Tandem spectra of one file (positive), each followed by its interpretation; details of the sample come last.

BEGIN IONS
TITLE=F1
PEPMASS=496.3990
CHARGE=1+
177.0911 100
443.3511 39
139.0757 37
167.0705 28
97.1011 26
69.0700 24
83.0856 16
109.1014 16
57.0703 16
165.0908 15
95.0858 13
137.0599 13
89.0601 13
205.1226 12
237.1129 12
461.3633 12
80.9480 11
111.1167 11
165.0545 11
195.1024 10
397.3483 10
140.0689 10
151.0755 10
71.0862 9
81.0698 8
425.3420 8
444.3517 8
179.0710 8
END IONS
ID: Tentative formulas, best first: C29H54NO5+, score 0.86. Assuming C29H54NO5+: assigned ions: 461.3633 C29H49O4+, 443.3511 C29H47O3+, 425.3420 C29H45O2+, 397.3483 C28H45O+, 237.1129 C13H17O4+, 205.1226 C13H17O2+, 195.1024 C11H15O3+, 179.0710 C10H11O3+, 177.0911 C11H13O2+, 167.0705 C9H11O3+, 165.0908 C10H13O2+, 165.0545 C9H9O3+, 151.0755 C9H11O2+, 139.0757 C8H11O2+, 137.0599 C8H9O2+, 111.1167 C8H15+, 109.1014 C8H13+, 97.1011 C7H13+, 95.0858 C7H11+, 83.0856 C6H11+, 81.0698 C6H9+, 71.0862 C5H11+, 69.0700 C5H9+, 57.0703 C4H9+. Mass differences fit H2O + NH3 to 461.3633. Retention time: 480 s.

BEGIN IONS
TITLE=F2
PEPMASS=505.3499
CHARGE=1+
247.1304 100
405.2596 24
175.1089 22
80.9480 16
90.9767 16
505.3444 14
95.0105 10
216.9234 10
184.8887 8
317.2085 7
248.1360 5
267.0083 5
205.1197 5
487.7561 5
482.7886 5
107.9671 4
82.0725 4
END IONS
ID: Tentative formulas, best first: C28H50NaO6+, score 0.20. Retention time: 494 s.

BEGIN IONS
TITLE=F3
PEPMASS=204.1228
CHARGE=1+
87.0441 100 C4H7O2+
162.9070 46
144.1019 18 C7H14NO2+ (loss of C2H4O2)
162.9973 16
158.0808 16 C7H12NO3+ (loss of C2H6O)
204.1236 16 C9H18NO4+ precursor
73.0285 15 C3H5O2+
90.9765 8
135.0025 5
131.9739 5
164.1747 4
102.9486 4
130.0865 4
END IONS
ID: Best ion formula, uncertain: C9H18NO4+. Retention time: 565 s.

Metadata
Species: Mus musculus
Acquired on: Q Exactive
Preparation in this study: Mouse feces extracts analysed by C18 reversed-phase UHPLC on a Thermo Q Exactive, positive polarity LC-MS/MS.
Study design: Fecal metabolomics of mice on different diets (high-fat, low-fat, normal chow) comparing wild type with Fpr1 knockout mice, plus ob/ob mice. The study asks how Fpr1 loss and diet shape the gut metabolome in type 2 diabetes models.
Sample: material: feces; medium: high-fat diet
Study: SEED - Fpr1
